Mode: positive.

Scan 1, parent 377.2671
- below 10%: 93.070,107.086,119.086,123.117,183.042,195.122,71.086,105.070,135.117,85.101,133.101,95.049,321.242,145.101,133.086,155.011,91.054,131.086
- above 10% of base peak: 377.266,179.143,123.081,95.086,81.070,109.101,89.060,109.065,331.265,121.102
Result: Best ion formula, uncertain: C21H38NaO4+. Retention 807 s.
Peak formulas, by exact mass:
  377.266 C21H38NaO4+ (precursor)
  321.242 C20H33O3+ (loss of CH5NaO)
  179.143 C12H19O+
  145.101 C11H13+
  135.117 C10H15+
  133.101 C10H13+
  131.086 C10H11+
  123.117 C9H15+
  123.081 C8H11O+
  121.102 C9H13+
  119.086 C9H11+
  109.101 C8H13+
  109.065 C7H9O+
  107.086 C8H11+
  105.070 C8H9+
  95.086 C7H11+
  95.049 C6H7O+
  93.070 C7H9+
  91.054 C7H7+
  85.101 C6H13+
  81.070 C6H9+
  71.086 C5H11+

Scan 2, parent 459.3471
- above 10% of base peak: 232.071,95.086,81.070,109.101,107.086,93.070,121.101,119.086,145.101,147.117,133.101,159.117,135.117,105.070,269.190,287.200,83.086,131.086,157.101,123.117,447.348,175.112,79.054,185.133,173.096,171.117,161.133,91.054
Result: C29H47O4+; most likely C29H46O4 as [M+H]+. No structure assigned. Retention 808 s.
Peak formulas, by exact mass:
  287.200 C19H27O2+
  269.190 C19H25O+
  185.133 C14H17+
  175.112 C12H15O+
  173.096 C12H13O+
  171.117 C13H15+
  161.133 C12H17+
  159.117 C12H15+
  157.101 C12H13+
  147.117 C11H15+
  145.101 C11H13+
  135.117 C10H15+
  133.101 C10H13+
  131.086 C10H11+
  123.117 C9H15+
  121.101 C9H13+
  119.086 C9H11+
  109.101 C8H13+
  107.086 C8H11+
  105.070 C8H9+
  95.086 C7H11+
  93.070 C7H9+
  91.054 C7H7+
  83.086 C6H11+
  81.070 C6H9+
  79.054 C6H7+

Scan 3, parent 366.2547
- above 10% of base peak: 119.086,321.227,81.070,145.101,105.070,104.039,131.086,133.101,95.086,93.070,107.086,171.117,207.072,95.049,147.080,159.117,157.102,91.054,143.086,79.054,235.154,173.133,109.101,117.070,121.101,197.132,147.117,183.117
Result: Fragments with one fitting formula: 173.133 C13H17+, 171.117 C13H15+, 159.117 C12H15+, 157.102 C12H13+, 147.117 C11H15+, 145.101 C11H13+, 143.086 C11H11+, 133.101 C10H13+, 131.086 C10H11+, 121.101 C9H13+, 119.086 C9H11+, 117.070 C9H9+, 109.101 C8H13+, 107.086 C8H11+, 105.070 C8H9+, 95.086 C7H11+, 95.049 C6H7O+, 93.070 C7H9+, 91.054 C7H7+, 81.070 C6H9+, 79.054 C6H7+. Often a marker: 91.054 (benzyl or tropylium); isomers are possible. Retention 808 s.

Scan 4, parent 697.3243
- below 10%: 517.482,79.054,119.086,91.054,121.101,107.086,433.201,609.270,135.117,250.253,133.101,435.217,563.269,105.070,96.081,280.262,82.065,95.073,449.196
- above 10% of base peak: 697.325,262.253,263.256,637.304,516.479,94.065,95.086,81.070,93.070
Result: Losses from the precursor: C2H4O2 to 637.304. Fragments with one fitting formula: 135.117 C10H15+, 133.101 C10H13+, 121.101 C9H13+, 119.086 C9H11+, 107.086 C8H11+, 105.070 C8H9+, 95.086 C7H11+, 94.065 C6H8N+, 93.070 C7H9+, 91.054 C7H7+, 81.070 C6H9+, 79.054 C6H7+. Formula candidates: C39H45N4O8+ 0.11; C44H45N2O6+ 0.10. Retention 809 s.

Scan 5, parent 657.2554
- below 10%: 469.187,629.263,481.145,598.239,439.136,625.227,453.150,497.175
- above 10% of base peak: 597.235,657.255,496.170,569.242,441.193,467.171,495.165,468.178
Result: C35H37N4O9+; most likely C35H36N4O9 as [M+H]+. No structure assigned. Likely class: Tetrapyrroles and derivatives. Retention 810 s.
Peak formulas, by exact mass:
  657.255 C35H37N4O9+ (precursor)
  629.263 C34H37N4O8+ (loss of CO)
  625.227 C34H33N4O8+ (loss of CH4O)
  597.235 C33H33N4O7+ (loss of C2H4O2)
  569.242 C32H33N4O6+ (loss of C3H4O3)
  496.170 C25H26N3O8+
  481.145 C33H21O4+
  468.178 C24H26N3O7+
  453.150 C32H21O3+

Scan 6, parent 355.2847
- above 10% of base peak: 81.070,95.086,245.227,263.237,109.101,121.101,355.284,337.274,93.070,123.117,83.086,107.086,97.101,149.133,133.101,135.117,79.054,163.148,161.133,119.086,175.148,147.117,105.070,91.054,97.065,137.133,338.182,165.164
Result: C21H39O4+; most likely C21H38O4 as [M+H]+. No structure assigned. Retention 816 s.
Peak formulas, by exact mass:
  355.284 C21H39O4+ (precursor)
  337.274 C21H37O3+ (loss of H2O)
  263.237 C18H31O+ (loss of C3H8O3)
  245.227 C18H29+
  175.148 C13H19+
  165.164 C12H21+
  163.148 C12H19+
  161.133 C12H17+
  149.133 C11H17+
  147.117 C11H15+
  137.133 C10H17+
  135.117 C10H15+
  133.101 C10H13+
  123.117 C9H15+
  121.101 C9H13+
  119.086 C9H11+
  109.101 C8H13+
  107.086 C8H11+
  105.070 C8H9+
  97.101 C7H13+
  97.065 C6H9O+
  95.086 C7H11+
  93.070 C7H9+
  91.054 C7H7+
  83.086 C6H11+
  81.070 C6H9+
  79.054 C6H7+

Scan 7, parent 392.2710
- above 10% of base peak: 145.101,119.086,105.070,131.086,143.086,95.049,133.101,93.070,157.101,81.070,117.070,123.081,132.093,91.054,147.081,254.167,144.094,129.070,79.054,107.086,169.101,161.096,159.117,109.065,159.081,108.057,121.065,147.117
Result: Fragments with one fitting formula: 169.101 C13H13+, 159.117 C12H15+, 157.101 C12H13+, 147.117 C11H15+, 145.101 C11H13+, 143.086 C11H11+, 133.101 C10H13+, 131.086 C10H11+, 129.070 C10H9+, 123.081 C8H11O+, 121.065 C8H9O+, 119.086 C9H11+, 117.070 C9H9+, 109.065 C7H9O+, 107.086 C8H11+, 105.070 C8H9+, 95.049 C6H7O+, 93.070 C7H9+, 91.054 C7H7+, 81.070 C6H9+, 79.054 C6H7+. Often a marker: 91.054 (benzyl or tropylium); isomers are possible. Formula candidates: C25H34N3O+ 0.18. Retention 819 s.

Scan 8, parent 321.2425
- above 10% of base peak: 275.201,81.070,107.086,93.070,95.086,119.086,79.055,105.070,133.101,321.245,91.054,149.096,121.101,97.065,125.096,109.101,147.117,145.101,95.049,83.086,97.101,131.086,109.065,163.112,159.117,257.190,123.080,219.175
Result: Tentatively the lipid FA 18:4;O ethyl ester (C20H32O3, [M+H]+). Retention 821 s.
Peak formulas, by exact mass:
  321.245 C20H33O3+ (precursor)
  275.201 C18H27O2+ (loss of C2H6O)
  257.190 C18H25O+ (loss of C2H8O2)
  219.175 C15H23O+
  163.112 C11H15O+
  159.117 C12H15+
  149.096 C10H13O+
  147.117 C11H15+
  145.101 C11H13+
  133.101 C10H13+
  131.086 C10H11+
  125.096 C8H13O+
  123.080 C8H11O+
  121.101 C9H13+
  119.086 C9H11+
  109.101 C8H13+
  109.065 C7H9O+
  107.086 C8H11+
  105.070 C8H9+
  97.101 C7H13+
  97.065 C6H9O+
  95.086 C7H11+
  95.049 C6H7O+
  93.070 C7H9+
  91.054 C7H7+
  83.086 C6H11+
  81.070 C6H9+
  79.055 C6H7+

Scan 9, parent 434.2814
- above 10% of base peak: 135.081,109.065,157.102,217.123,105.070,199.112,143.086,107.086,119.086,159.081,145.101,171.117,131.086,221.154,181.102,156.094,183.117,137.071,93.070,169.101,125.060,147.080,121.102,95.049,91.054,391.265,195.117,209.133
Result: Fragments with one fitting formula: 171.117 C13H15+, 169.101 C13H13+, 157.102 C12H13+, 145.101 C11H13+, 143.086 C11H11+, 135.081 C9H11O+, 131.086 C10H11+, 125.060 C7H9O2+, 121.102 C9H13+, 119.086 C9H11+, 109.065 C7H9O+, 107.086 C8H11+, 105.070 C8H9+, 95.049 C6H7O+, 93.070 C7H9+, 91.054 C7H7+. Often a marker: 91.054 (benzyl or tropylium); isomers are possible. Formula candidates: C27H36N3O2+ 0.17; C25H41NO3P+ 0.12. Retention 822 s.

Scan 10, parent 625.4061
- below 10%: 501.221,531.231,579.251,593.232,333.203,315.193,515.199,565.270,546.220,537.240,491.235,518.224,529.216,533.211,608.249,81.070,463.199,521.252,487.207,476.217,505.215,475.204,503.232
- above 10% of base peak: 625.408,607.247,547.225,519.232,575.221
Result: Best ion formula, uncertain: C36H58NaO7+. Another ion of the same compound would help confirm this. Retention 822 s.

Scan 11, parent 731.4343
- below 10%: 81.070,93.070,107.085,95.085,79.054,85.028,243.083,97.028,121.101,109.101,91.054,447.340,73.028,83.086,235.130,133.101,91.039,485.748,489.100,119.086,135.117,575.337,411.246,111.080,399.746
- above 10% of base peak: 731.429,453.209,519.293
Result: Fragments with one fitting formula: 135.117 C10H15+, 133.101 C10H13+, 121.101 C9H13+, 119.086 C9H11+, 109.101 C8H13+, 107.085 C8H11+, 95.085 C7H11+, 93.070 C7H9+, 91.054 C7H7+, 91.039 C3H7O3+, 85.028 C4H5O2+, 83.086 C6H11+, 81.070 C6H9+, 79.054 C6H7+, 73.028 C3H5O2+. Formula candidates: C36H63N2O13+ 0.13; C39H64NaO11+ 0.09. Retention 824 s.

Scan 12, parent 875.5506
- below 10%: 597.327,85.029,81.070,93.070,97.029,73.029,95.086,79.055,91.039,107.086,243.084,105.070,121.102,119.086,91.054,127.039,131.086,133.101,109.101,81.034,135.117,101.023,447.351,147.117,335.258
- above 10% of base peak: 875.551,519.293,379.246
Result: C47H80NaO13+; most likely C47H80O13 as [M+Na]+. No structure assigned. Retention 829 s.
Peak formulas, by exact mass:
  875.551 C47H80NaO13+ (precursor)
  519.293 C27H44NaO8+
  379.246 C20H36NaO5+
  335.258 C21H35O3+
  243.084 C9H16NaO6+
  147.117 C11H15+
  135.117 C10H15+
  133.101 C10H13+
  131.086 C10H11+
  127.039 C6H7O3+
  121.102 C9H13+
  119.086 C9H11+
  109.101 C8H13+
  107.086 C8H11+
  105.070 C8H9+
  101.023 C4H5O3+
  97.029 C5H5O2+
  95.086 C7H11+
  93.070 C7H9+
  91.054 C7H7+
  91.039 C3H7O3+
  85.029 C4H5O2+
  81.070 C6H9+
  81.034 C5H5O+
  79.055 C6H7+
  73.029 C3H5O2+

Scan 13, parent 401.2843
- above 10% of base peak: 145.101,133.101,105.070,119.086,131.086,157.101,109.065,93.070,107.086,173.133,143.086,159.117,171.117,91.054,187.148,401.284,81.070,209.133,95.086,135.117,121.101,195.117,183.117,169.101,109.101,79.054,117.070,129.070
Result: Formula candidates: C29H37O+ 0.87. Assuming C29H37O+: fragments: 209.133 C16H17+, 195.117 C15H15+, 187.148 C14H19+, 183.117 C14H15+, 173.133 C13H17+, 171.117 C13H15+, 169.101 C13H13+, 159.117 C12H15+, 157.101 C12H13+, 145.101 C11H13+, 143.086 C11H11+, 135.117 C10H15+, 133.101 C10H13+, 131.086 C10H11+, 129.070 C10H9+, 121.101 C9H13+, 119.086 C9H11+, 117.070 C9H9+, 109.101 C8H13+, 109.065 C7H9O+, 107.086 C8H11+, 105.070 C8H9+, 95.086 C7H11+, 93.070 C7H9+, 91.054 C7H7+, 81.070 C6H9+, 79.054 C6H7+. Retention 829 s.

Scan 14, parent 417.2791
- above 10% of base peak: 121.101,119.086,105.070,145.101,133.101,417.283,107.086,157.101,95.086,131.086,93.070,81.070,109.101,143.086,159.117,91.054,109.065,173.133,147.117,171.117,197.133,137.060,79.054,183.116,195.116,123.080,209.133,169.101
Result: Formula candidates: C29H37O2+ 0.86. Assuming C29H37O2+: fragment formulas: 209.133 C16H17+, 197.133 C15H17+, 195.116 C15H15+, 183.116 C14H15+, 173.133 C13H17+, 171.117 C13H15+, 169.101 C13H13+, 159.117 C12H15+, 157.101 C12H13+, 147.117 C11H15+, 145.101 C11H13+, 143.086 C11H11+, 137.060 C8H9O2+, 133.101 C10H13+, 131.086 C10H11+, 123.080 C8H11O+, 121.101 C9H13+, 119.086 C9H11+, 109.101 C8H13+, 109.065 C7H9O+, 107.086 C8H11+, 105.070 C8H9+, 95.086 C7H11+, 93.070 C7H9+, 91.054 C7H7+, 81.070 C6H9+, 79.054 C6H7+. Retention 830 s.

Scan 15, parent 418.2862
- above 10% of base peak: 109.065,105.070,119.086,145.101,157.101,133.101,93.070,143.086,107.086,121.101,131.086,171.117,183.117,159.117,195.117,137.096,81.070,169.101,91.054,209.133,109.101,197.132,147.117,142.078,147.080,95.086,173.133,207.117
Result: Fragments with one fitting formula: 173.133 C13H17+, 171.117 C13H15+, 169.101 C13H13+, 159.117 C12H15+, 157.101 C12H13+, 147.117 C11H15+, 145.101 C11H13+, 143.086 C11H11+, 137.096 C9H13O+, 133.101 C10H13+, 131.086 C10H11+, 121.101 C9H13+, 119.086 C9H11+, 109.101 C8H13+, 109.065 C7H9O+, 107.086 C8H11+, 105.070 C8H9+, 95.086 C7H11+, 93.070 C7H9+, 91.054 C7H7+, 81.070 C6H9+. Often a marker: 91.054 (benzyl or tropylium); isomers are possible. Formula candidates: C27H36N3O+ 0.40. Retention 830 s.

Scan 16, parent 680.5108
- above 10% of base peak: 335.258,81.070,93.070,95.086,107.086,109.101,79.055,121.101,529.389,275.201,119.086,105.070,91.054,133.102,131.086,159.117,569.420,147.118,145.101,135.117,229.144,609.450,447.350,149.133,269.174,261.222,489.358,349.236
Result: Best ion formula, uncertain: C39H70NO8+. Retention 834 s.
Peak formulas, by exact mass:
  609.450 C39H61O5+ (loss of H9NO3)
  569.420 C36H57O5+
  489.358 C30H49O5+
  349.236 C21H33O4+
  335.258 C21H35O3+
  275.201 C18H27O2+
  269.174 C15H25O4+
  261.222 C18H29O+
  229.144 C12H21O4+
  159.117 C12H15+
  149.133 C11H17+
  147.118 C11H15+
  145.101 C11H13+
  135.117 C10H15+
  133.102 C10H13+
  131.086 C10H11+
  121.101 C9H13+
  119.086 C9H11+
  109.101 C8H13+
  107.086 C8H11+
  105.070 C8H9+
  95.086 C7H11+
  93.070 C7H9+
  91.054 C7H7+
  81.070 C6H9+
  79.055 C6H7+

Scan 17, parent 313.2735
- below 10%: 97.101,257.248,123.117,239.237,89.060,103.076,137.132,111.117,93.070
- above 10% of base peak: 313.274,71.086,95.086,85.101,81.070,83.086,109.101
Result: Likely the lipid MG 16:0 (C19H38O4, [M+H-H2O]+). Retention 836 s.
Peak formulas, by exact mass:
  313.274 C19H37O3+ (precursor)
  257.248 C16H33O2+ (loss of C3H4O)
  239.237 C16H31O+ (loss of C3H6O2)
  137.132 C10H17+
  123.117 C9H15+
  111.117 C8H15+
  109.101 C8H13+
  103.076 C5H11O2+
  97.101 C7H13+
  95.086 C7H11+
  93.070 C7H9+
  85.101 C6H13+
  83.086 C6H11+
  81.070 C6H9+
  71.086 C5H11+

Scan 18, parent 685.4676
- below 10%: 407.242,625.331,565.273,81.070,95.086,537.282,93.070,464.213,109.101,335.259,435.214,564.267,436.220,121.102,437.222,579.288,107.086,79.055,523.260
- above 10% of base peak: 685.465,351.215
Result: Fragments with one fitting formula: 109.101 C8H13+, 95.086 C7H11+, 93.070 C7H9+, 81.070 C6H9+. Retention 838 s.

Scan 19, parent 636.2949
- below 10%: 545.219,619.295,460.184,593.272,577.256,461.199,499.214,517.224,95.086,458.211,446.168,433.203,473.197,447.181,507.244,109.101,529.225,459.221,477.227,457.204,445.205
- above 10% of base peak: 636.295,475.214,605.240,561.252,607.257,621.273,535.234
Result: Fragments with one fitting formula: 109.101 C8H13+, 95.086 C7H11+. Retention 844 s.

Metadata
Source given for the study: Solanum lycopersicum
Acquired on: Q Exactive
Study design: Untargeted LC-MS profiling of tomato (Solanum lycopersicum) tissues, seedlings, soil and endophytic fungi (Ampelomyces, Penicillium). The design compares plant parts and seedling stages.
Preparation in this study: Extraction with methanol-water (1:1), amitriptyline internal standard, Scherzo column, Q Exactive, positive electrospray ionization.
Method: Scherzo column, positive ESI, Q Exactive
Extract: methanol-water (1:1)
Material: soil
Project: Tomato Endophyte Positive Mode
Tags: Tomato, Endophyte
